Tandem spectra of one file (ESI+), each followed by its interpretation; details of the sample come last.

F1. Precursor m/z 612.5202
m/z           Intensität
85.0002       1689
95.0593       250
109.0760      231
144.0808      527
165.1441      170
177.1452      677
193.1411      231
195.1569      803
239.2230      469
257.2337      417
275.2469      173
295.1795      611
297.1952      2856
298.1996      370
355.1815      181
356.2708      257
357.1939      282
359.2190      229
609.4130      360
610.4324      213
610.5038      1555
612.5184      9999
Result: Fragments with one fitting formula: 144.0808 C10H10N+, 109.0760 C6H9N2+. No confident formula. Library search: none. tR 9.1 min.

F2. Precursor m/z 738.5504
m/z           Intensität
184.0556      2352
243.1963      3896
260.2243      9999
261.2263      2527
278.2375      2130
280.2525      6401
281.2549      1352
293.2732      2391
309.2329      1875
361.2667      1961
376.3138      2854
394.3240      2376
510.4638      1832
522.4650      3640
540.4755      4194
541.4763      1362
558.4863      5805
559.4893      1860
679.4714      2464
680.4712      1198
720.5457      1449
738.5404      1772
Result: Mass differences fit C6H12O6 to 558.4863. No confident formula. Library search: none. tR 9.1 min.

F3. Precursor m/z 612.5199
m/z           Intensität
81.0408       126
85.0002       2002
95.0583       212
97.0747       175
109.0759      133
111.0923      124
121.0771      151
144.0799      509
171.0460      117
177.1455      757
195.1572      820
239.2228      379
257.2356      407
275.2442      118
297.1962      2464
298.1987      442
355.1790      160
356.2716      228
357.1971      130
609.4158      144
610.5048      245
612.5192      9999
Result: Fragments with one fitting formula: 111.0923 C6H11N2+, 109.0759 C6H9N2+. No confident formula. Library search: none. tR 9.1 min.

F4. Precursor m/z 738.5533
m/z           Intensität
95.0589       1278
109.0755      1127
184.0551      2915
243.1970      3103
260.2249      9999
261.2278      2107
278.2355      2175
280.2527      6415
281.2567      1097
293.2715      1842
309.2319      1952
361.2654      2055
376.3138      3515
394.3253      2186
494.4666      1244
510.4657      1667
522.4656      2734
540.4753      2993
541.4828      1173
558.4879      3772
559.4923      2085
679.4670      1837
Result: Mass differences fit C6H12O6 to 558.4879. Fragments with one fitting formula: 109.0755 C6H9N2+. No confident formula. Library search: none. tR 9.2 min.

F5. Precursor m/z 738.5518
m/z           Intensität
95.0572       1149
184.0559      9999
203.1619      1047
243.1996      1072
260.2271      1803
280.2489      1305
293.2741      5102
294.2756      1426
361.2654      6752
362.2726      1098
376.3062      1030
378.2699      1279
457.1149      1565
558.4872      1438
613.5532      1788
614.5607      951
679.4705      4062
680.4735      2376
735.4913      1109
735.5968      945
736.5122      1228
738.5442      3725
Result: Mass differences fit C6H12O6 to 558.4872. No confident formula. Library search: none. tR 9.2 min.

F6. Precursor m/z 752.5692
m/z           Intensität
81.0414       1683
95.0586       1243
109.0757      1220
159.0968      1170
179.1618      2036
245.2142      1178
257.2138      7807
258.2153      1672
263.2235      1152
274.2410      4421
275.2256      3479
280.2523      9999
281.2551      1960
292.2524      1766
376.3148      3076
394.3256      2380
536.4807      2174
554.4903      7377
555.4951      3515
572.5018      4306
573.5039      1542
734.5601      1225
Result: Fragments with one fitting formula: 109.0757 C6H9N2+. No confident formula. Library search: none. tR 9.3 min.

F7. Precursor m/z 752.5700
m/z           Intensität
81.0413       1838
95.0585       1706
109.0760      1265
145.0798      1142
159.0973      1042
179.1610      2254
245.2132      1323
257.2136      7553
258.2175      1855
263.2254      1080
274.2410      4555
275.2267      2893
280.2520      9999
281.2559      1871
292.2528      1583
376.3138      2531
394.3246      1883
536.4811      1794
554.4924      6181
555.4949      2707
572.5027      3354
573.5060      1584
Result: Fragments with one fitting formula: 109.0760 C6H9N2+. No confident formula. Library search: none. tR 9.4 min.

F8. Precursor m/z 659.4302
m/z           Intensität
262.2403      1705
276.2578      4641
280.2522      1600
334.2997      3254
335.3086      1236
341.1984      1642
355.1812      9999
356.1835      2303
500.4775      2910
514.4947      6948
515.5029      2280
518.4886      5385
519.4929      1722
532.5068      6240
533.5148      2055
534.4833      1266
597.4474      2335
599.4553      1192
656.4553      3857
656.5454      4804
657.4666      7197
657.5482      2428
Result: No confident formula. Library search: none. tR 9.4 min.

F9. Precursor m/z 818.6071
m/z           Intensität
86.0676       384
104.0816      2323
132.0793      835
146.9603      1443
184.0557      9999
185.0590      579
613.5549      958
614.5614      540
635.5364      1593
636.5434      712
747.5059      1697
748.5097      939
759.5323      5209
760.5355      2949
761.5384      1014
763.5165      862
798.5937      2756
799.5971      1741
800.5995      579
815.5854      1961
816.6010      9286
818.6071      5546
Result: Mass differences fit C3H9N to 759.5323. Fragments with one fitting formula: 104.0816 C3H10N3O+. No confident formula. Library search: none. tR 9.5 min.

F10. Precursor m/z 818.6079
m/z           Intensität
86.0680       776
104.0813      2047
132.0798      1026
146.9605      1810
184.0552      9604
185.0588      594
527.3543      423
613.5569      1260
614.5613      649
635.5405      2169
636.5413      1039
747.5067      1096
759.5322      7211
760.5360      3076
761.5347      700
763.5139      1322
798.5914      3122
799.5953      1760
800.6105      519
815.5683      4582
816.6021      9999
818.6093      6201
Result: Mass differences fit C3H9N to 759.5322. Fragments with one fitting formula: 104.0813 C3H10N3O+. No confident formula. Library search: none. tR 9.5 min.

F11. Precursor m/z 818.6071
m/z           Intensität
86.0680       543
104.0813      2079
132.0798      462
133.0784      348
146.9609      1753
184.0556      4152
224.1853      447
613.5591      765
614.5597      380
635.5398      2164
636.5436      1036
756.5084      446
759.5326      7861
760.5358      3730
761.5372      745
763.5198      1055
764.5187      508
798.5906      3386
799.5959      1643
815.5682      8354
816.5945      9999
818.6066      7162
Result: Mass differences fit C3H9N to 759.5326. Fragments with one fitting formula: 104.0813 C3H10N3O+. No confident formula. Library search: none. tR 9.7 min.

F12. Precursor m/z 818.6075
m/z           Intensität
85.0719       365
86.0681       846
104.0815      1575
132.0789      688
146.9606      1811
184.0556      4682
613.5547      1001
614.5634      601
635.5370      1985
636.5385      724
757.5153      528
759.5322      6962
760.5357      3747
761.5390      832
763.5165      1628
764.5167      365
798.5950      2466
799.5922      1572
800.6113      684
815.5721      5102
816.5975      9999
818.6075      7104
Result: Mass differences fit C3H9N to 759.5322. Fragments with one fitting formula: 104.0815 C3H10N3O+. No confident formula. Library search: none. tR 9.7 min.

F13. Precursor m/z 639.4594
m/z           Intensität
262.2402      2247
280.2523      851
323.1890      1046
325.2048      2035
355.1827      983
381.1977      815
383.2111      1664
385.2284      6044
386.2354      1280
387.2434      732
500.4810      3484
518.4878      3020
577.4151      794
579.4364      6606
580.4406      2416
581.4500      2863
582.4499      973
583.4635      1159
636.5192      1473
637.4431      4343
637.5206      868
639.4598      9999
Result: Ion formula probably C38H64NaO6+. tR 9.8 min.

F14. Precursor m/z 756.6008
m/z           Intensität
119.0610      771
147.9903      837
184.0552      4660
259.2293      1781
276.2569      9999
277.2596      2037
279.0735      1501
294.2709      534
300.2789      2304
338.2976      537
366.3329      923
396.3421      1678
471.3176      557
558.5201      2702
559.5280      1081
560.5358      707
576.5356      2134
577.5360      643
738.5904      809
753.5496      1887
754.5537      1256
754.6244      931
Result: Ion formula probably C43H82NO9+. A better scan would help confirm this. Some main peaks are unassigned, so the spectrum may be mixed. tR 9.9 min.

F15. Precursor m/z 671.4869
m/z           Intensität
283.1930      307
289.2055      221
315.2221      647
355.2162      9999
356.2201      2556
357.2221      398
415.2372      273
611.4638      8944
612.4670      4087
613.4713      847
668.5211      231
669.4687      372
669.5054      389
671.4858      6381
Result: Ion formula probably C39H68NaO7+. tR 10.0 min.

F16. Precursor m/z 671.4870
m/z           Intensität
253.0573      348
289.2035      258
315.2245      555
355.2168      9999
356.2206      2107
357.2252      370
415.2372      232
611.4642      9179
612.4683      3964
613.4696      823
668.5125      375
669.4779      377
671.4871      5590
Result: Ion formula probably C39H68NaO7+. tR 10.0 min.

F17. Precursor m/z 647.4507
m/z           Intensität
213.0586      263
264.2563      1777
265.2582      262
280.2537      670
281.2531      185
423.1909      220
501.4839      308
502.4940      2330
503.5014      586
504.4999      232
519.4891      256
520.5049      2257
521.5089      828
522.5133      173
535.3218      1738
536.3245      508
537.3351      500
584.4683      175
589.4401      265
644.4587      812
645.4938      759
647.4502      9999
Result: Ion formula probably C36H64NaO8+. A better scan would help confirm this. tR 10.0 min.

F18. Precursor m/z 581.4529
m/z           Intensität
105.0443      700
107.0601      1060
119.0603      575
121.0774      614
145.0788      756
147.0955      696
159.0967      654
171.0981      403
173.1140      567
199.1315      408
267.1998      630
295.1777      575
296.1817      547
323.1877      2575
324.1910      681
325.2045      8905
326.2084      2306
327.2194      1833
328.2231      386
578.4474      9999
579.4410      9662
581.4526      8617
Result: Fragments with one fitting formula: 119.0603 C7H7N2+, 107.0601 C6H7N2+, 105.0443 C6H5N2+. No confident formula. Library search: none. tR 10.1 min.

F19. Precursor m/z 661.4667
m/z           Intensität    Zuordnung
151.0536      115           C12H7+
179.0523      170
197.0623      164
207.0498      211           C7H11O7+
225.0603      1135          C7H13O8+
226.0651      104
377.1873      210
419.1965      78
437.2111      346
438.2115      72
489.3156      413
490.3214      117
546.3734      124
549.3381      1579          C29H50NaO8+ (loss of C8H16)
550.3412      522
551.3432      143
576.4929      73
601.4429      555           C35H62NaO6+ (loss of C2H4O2)
602.4449      200
658.5015      827
659.5006      604
661.4656      9999          precursor
Result: Ion formula probably C37H66NaO8+. (p = 0.59). tR 10.2 min.

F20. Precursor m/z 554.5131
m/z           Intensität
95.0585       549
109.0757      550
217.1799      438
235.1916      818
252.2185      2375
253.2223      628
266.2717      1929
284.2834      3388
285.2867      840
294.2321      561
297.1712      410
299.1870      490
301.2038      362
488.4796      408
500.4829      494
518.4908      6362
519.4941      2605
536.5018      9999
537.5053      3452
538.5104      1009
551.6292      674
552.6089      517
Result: Mass differences fit H2O to 536.5018, 2 H2O to 518.4908. Fragments with one fitting formula: 109.0757 C6H9N2+. No confident formula. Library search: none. tR 10.2 min.

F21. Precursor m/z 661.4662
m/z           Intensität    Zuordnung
161.0394      211
179.0522      239
189.0365      125           C5H10NaO6+
197.0635      103
207.0490      486           C7H11O7+
225.0611      2350          C7H13O8+
226.0638      351
243.0727      208
377.1868      256
437.2090      144
489.3162      715
490.3207      211
546.3752      288
547.3795      97
549.3387      1028          C29H50NaO8+ (loss of C8H16)
550.3438      320
601.4435      1505          C35H62NaO6+ (loss of C2H4O2)
602.4492      540
603.4490      138
658.5029      1544
659.5040      855
661.4656      9999          precursor
Result: Ion formula probably C37H66NaO8+. (p = 0.59). tR 10.2 min.

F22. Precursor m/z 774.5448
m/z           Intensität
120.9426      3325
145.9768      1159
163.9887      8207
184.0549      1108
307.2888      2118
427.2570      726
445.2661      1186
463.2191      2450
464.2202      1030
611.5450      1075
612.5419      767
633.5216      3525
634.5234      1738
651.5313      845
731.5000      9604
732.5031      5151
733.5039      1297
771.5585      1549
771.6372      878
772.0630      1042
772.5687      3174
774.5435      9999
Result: Ion formula probably C43H78NNaO7P+. Another ion of the same compound would help confirm this. tR 10.4 min.

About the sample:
Species: Sarcophyton trocheliophorum
Mass spectrometer: maXis
Material: soft coral tissue, dried
Extract: dichloromethane-methanol (1:1)
Latitude and longitude as deposited: 7.18 N, 134.36 E
Method: C18 reverse phase, ESI positive, maXis
Data set: Sarcophyton coral samples from Palau
Tags: coral
